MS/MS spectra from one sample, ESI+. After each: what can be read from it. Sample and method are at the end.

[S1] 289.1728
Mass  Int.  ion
83.0626  8.1
83.0753  7.6
97.1011  9.0  C7H13+
101.0721  11.0  C4H9N2O+
111.0805  8.1  C7H11O+
113.0615  17.7  C6H9O2+
114.0654  8.7
118.0860  11.6  C5H12NO2+
123.0473  10.2
125.0974  38.4  C8H13O+
126.0896  9.6  C7H12NO+
129.0651  13.1  C5H9N2O2+
130.0491  35.8  C5H8NO3+
143.0835  20.9
144.0660  17.2  C6H10NO3+
147.0764  30.2  C5H11N2O3+
149.0981  10.2
151.1110  9.6  C10H15O+
161.0909  7.8  C6H13N2O3+
173.0584  9.6
175.0778  10.8
176.0541  7.8  C6H10NO5+
180.1443  13.7
187.0709  8.4  C7H11N2O4+
195.0200  7.6
212.1272  8.4  C11H18NO3+ loss of C2H7NO2
218.1796  12.5
226.1446  9.3  C12H20NO3+ loss of CH5NO2
227.0965  7.8
246.1625  7.8
254.1410  14.0  C13H20NO4+ loss of H2O + NH3
255.1479  8.4
255.7878  7.8
271.1635  100.0  C13H23N2O4+ loss of H2O
272.1688  39.0
272.2039  9.3
-> Tentative composition C13H25N2O5+. This scan alone may not settle the call. Observed at 152 s.
Chance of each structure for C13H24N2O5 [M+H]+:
  CCCCC(C)(O)CC(=O)NC(CCC(N)=O)C(=O)O 0.06
  5-amino-2-(3-hydroxyoctanoylamino)-5-oxopentanoic acid, CCCCCC(O)CC(=O)NC(CCC(N)=O)C(=O)O (in silico) 0.04
  none of these 0.90

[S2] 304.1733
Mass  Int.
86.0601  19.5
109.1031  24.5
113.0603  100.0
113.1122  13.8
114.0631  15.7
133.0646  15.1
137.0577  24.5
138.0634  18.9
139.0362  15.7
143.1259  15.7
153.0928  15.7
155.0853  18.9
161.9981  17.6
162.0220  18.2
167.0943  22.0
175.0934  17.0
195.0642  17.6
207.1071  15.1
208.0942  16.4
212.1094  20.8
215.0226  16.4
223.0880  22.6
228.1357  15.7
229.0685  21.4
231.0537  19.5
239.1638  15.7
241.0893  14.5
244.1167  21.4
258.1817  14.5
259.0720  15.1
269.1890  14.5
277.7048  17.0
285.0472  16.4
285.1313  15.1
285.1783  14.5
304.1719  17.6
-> Tentative composition C14H26NO6+. This spectrum alone may not be enough to confirm it. Much of the strong signal is not assigned to this ion. Observed at 161 s.

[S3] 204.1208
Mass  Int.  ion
85.0635  4.5  C5H9O+
86.0942  4.9
91.0520  4.3
130.1221  4.5  C7H16NO+ loss of C2H2O3
132.0999  8.5
151.0764  4.1  C9H11O2+ loss of 2 H2O + NH3
158.1167  100.0  C8H16NO2+ loss of CH2O2
158.1907  4.7
159.1220  10.7
167.1071  5.1
169.1251  4.5
186.1119  19.6  C9H16NO3+ loss of H2O
187.1098  5.1
204.1205  27.7
-> Tentative composition C9H18NO4+. Likely class: Carboxylic acids and derivatives. Observed at 156 s.

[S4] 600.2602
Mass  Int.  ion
179.0694  4.5  C10H11O3+
186.0640  4.2
187.0757  4.9  C12H11O2+
201.0898  6.6  C13H13O2+
219.1011  5.5  C13H15O3+
220.1060  5.0
221.0742  5.3
228.0964  4.3
249.1111  100.0  C14H17O4+
250.1133  14.1
267.1232  50.0  C14H19O5+
269.1285  5.8
414.0084  4.5
421.1953  4.2
530.9041  4.9
532.6768  5.6
533.0952  4.8
538.3221  4.1
564.0352  4.3
566.1655  4.9
597.2341  4.5
-> [M+NH4]+ of C28H38O13; probably Lyoniresinol 9'-glucoside, COc1cc(C2c3c(cc(OC)c(O)c3OC)CC(CO)C2COC2OC(CO)C(O)C(O)C2O)cc(OC)c1O or a near isomer. Likely class: Lignan glycosides. Observed at 164 s.
Chance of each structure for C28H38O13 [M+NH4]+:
  Lyoniresinol 9'-glucoside, COc1cc(C2c3c(cc(OC)c(O)c3OC)CC(CO)C2COC2OC(CO)C(O)C(O)C2O)cc(OC)c1O 0.26
  COc1cc(C2c3c(cc(OC)c(OC)c3O)CC(COC3OC(CO)C(O)C(O)C3O)C2CO)cc(O)c1OC 0.09
  Lyoniresinol 9-glucoside, COc1cc(C2c3c(cc(OC)c(O)c3OC)CC(COC3OC(CO)C(O)C(O)C3O)C2CO)cc(OC)c1O 0.05
  none of these 0.60

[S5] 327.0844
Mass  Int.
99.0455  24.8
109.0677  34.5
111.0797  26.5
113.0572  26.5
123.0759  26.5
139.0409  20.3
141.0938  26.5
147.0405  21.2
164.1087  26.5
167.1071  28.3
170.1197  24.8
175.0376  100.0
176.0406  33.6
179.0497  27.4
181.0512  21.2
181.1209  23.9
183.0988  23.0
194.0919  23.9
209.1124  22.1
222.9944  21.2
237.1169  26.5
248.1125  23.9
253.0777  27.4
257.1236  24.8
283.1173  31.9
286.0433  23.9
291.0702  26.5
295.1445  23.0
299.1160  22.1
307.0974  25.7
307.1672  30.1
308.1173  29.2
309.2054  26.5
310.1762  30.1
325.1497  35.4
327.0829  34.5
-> Tentative composition C18H15O6+. This scan alone may not settle the call. Much of the strong signal is not assigned to this ion. Observed at 161 s.

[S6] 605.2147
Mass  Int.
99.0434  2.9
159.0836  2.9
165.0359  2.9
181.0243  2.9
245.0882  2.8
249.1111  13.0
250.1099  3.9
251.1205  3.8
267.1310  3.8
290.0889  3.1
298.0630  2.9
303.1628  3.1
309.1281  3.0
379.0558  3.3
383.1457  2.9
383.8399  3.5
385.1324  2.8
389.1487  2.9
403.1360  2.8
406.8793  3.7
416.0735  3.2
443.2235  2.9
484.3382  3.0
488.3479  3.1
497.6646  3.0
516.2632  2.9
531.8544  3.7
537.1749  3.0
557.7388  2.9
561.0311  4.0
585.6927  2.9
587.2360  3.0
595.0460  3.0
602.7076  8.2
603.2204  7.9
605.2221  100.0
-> Tentative composition C28H38NaO13+. This scan alone may not settle the call. Observed at 163 s.

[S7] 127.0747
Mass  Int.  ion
81.0691  7.5  C6H9+ loss of CH2O2
81.0942  6.0
85.0659  53.0  C5H9O+ loss of C2H2O
98.9979  12.0
99.0217  9.6
109.0672  13.9
117.0128  2.7
127.0749  100.0  precursor
-> Ion formula C7H11O2+; adduct and structure open. This scan alone may not settle the call. Observed at 149 s.
Chance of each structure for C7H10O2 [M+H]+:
  3-methylhex-3-ene-2,5-dione, CC(=O)C=C(C)C(C)=O 0.08
  hept-3-ene-2,6-dione, CC(=O)C=CCC(C)=O 0.03
  none of these 0.89

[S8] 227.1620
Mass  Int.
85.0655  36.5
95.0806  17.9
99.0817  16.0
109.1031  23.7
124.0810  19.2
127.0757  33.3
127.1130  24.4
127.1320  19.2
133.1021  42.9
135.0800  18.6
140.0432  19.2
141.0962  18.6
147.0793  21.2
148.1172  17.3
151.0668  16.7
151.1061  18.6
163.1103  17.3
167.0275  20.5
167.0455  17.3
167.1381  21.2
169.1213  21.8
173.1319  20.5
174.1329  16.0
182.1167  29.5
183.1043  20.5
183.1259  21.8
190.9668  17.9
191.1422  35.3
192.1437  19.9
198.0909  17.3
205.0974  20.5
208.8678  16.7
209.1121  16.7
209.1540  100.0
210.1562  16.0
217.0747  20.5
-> Ion formula C13H23O3+; adduct and structure open. This scan alone may not settle the call. Much of the strong signal is not assigned to this ion. Observed at 162 s.

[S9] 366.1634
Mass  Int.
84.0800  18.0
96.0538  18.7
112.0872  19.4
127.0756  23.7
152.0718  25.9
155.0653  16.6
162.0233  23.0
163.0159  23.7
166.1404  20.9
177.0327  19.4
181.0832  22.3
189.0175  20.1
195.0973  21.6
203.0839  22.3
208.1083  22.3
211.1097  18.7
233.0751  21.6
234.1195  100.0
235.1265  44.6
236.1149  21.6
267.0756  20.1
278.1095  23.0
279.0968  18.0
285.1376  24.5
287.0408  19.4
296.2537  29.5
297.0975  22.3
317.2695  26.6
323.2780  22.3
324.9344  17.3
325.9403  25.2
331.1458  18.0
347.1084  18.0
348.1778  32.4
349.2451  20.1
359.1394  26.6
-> Losses from the precursor: C5H8O4 to 234.1195. By mass alone: 84.0800 C5H10N+. No formula scored well. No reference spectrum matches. Observed at 160 s.

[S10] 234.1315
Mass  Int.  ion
93.0370  5.4
96.0831  6.0
101.0572  5.6
111.0449  7.5  C6H7O2+
113.0565  6.0
129.0566  5.4
134.0979  4.3
155.0720  7.5  C8H11O3+ loss of C2H9NO2
159.0635  5.6  C7H11O4+ loss of C3H9NO
173.0806  19.3  C8H13O4+ loss of C2H7NO
174.0854  5.1
181.0501  7.3
194.9611  4.9
199.0998  9.8
199.1355  5.6
217.0450  5.8
217.1060  100.0  C10H17O5+ loss of NH3
218.1084  19.7
234.1352  8.3  precursor
-> [M+NH4]+ of C10H16O5; best candidate, uncertain: Lactone G (AA-DEG), O=C1CCCCC(=O)OCCOCCO1. This scan alone may not settle the call. Observed at 163 s.
Chance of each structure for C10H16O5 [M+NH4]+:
  Lactone G (AA-DEG), O=C1CCCCC(=O)OCCOCCO1 0.60
  6-(2-ethenoxyethoxy)-6-oxohexanoic acid, C=COCCOC(=O)CCCCC(=O)O 0.03
  none of these 0.37

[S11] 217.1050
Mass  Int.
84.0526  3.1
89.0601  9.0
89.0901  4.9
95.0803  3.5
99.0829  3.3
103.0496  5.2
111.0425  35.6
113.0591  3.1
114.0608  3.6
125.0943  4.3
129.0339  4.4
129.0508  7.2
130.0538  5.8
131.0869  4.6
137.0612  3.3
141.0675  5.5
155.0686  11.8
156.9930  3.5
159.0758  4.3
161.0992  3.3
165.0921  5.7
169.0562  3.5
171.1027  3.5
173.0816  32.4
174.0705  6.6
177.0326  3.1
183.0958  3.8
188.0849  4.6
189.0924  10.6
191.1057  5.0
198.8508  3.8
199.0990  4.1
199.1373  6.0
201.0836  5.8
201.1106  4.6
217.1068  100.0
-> [M+Na]+ of C9H14N4O; best candidate, uncertain: Azimexon, CC(C)(N1CC1C#N)N1CC1C(N)=O. Observed at 165 s.

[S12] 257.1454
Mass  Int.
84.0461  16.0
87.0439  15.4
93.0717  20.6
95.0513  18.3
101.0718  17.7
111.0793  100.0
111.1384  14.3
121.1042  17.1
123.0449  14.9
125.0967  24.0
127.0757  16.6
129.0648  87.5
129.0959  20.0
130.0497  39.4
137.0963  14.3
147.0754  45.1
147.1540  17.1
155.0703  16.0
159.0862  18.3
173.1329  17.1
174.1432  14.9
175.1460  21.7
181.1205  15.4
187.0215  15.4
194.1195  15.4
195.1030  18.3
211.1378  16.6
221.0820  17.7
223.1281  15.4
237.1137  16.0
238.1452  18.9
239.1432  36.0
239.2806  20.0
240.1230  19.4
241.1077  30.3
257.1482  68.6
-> By mass alone: 101.0718 C4H9N2O+, 93.0717 C7H9+, 87.0439 C4H7O2+, 84.0461 C4H6NO+. No formula scored well. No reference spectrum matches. Observed at 156 s.

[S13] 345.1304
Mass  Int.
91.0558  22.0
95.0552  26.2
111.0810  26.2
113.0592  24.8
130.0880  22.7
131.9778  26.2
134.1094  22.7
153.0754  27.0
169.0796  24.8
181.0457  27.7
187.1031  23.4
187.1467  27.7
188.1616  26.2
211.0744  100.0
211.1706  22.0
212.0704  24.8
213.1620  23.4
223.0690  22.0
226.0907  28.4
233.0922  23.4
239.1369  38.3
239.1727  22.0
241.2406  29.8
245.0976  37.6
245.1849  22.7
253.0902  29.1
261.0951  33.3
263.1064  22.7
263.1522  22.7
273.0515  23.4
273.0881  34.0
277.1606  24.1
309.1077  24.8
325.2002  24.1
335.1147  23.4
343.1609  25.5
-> Tentative composition C19H21O6+. This scan alone may not settle the call. Much of the strong signal is not assigned to this ion. Observed at 164 s.

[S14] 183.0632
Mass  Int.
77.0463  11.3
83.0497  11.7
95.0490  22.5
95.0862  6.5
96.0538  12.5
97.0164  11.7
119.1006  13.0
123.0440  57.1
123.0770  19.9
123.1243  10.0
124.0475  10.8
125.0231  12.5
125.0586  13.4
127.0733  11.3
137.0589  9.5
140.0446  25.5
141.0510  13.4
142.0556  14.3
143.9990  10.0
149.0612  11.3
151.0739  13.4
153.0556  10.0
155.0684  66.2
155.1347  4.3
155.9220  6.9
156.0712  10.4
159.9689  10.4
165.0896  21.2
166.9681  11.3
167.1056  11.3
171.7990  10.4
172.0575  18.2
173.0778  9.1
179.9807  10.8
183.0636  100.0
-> Tentative composition C9H11O4+. Observed at 158 s.

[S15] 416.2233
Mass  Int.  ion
90.0650  8.6
108.0575  10.5
123.1199  21.3
133.0858  15.0  C6H13O3+
134.0915  10.5
159.0892  15.3
159.1143  10.8
175.1149  8.9
177.1119  14.3  C8H17O4+
179.1248  8.9
184.1140  9.2  C13H14N+
185.1693  9.2
193.0506  9.6  C10H9O4+
202.1055  53.5  C9H16NO4+
203.1119  12.7
213.1467  10.2  C12H21O3+
216.1231  36.0  C10H18NO4+
217.1323  8.9
221.0987  12.1  C16H13O+
233.0748  10.2
242.1493  10.2
243.1320  9.6
245.1452  8.6
269.1146  10.2  C17H17O3+
269.1440  10.5
271.0652  8.6
285.1623  9.6
300.2547  8.9  C17H34NO3+
310.1245  9.6
331.1286  9.2
341.9384  10.5
353.2924  13.7
362.2687  13.1
380.3145  12.4
404.9789  13.7
416.2281  100.0  precursor
-> Likely formula C20H33NO8 ([M+H]+, ion C20H34NO8+). This scan alone may not settle the call. Observed at 154 s.
Chance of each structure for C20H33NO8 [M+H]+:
  COC(=O)CCC(=O)OCCN1C(C)(C)CC(OC(=O)CCC(=O)O)CC1(C)C (in silico) 0.14
  none of these 0.86

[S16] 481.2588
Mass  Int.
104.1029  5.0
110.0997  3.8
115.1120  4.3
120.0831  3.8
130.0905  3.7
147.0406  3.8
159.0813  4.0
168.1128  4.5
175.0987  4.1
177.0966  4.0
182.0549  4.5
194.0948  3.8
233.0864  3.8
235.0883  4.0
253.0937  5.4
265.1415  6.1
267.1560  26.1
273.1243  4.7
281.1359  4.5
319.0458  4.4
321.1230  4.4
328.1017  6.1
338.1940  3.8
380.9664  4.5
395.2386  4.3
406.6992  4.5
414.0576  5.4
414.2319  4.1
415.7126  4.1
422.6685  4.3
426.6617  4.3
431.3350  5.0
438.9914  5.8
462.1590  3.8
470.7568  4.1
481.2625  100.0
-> Ion formula C20H42NaO11+; adduct and structure open. This ion alone may not settle the call. Observed at 162 s.

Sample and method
Organism: Homo sapiens
Acquired on: maXis
Method: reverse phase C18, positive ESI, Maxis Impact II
Time: Week 3
Clinical group: healthy
Material: skin swab, armpit
Study: Lululemon clothes study
MassIVE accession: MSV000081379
